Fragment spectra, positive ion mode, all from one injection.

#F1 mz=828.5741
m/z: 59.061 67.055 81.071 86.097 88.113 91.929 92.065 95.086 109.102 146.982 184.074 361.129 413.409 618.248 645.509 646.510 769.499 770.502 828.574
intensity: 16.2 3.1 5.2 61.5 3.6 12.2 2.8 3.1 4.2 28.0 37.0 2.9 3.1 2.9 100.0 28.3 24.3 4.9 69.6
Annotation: A weak lead: PC 35:1;O2, C43H84NO10P, [M+Na]+. Estimated probability 0.58. Elutes at 390 s.
Assigned peaks: 81.071: C6H9+ | 86.097: C5H12N+ | 109.102: C8H13+ | 146.982: C2H5NaO4P+ | 769.499: C40H75NaO10P+ (C3H9N lost) | 828.574: C43H84NNaO10P+ (precursor)

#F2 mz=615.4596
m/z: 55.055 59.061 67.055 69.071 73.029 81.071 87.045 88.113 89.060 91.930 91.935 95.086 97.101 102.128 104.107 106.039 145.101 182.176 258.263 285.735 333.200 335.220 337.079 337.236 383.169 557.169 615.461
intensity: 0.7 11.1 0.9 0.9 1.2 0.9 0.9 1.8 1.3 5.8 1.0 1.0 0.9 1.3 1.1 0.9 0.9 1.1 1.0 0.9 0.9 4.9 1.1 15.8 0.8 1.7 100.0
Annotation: Best ion formula, uncertain: C36H64NaO6+. This scan alone may not settle the call. Estimated probability 0.70. Elutes at 391 s.
Assigned peaks: 55.055: C4H7+ | 67.055: C5H7+ | 69.071: C5H9+ | 73.029: C3H5O2+ | 81.071: C6H9+ | 87.045: C4H7O2+ | 95.086: C7H11+ | 97.101: C7H13+ | 145.101: C11H13+ | 335.220: C18H32NaO4+ | 337.236: C18H34NaO4+ | 615.461: C36H64NaO6+ (precursor)

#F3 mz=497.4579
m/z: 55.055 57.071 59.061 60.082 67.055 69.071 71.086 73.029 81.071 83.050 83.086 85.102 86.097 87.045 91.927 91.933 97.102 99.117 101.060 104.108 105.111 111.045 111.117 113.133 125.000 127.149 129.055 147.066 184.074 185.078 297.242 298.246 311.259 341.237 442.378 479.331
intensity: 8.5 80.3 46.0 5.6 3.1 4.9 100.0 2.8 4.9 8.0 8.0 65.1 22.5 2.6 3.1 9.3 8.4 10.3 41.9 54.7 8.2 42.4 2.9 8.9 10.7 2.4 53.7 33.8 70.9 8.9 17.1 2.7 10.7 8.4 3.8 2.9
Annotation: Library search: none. No confident formula. Low-mass fragments fit 113.133 C8H17+, 104.108 C5H14NO+, 99.117 C7H15+, 97.102 C7H13+, 86.097 C5H12N+, 85.102 C6H13+, 83.086 C6H11+, 71.086 C5H11+, 60.082 C3H10N+, 59.061 C2H7N2+, 57.071 C4H9+, 55.055 C4H7+. Elutes at 391 s.

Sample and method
Sample origin: Homo sapiens
MS platform: Q-Exactive
Preparation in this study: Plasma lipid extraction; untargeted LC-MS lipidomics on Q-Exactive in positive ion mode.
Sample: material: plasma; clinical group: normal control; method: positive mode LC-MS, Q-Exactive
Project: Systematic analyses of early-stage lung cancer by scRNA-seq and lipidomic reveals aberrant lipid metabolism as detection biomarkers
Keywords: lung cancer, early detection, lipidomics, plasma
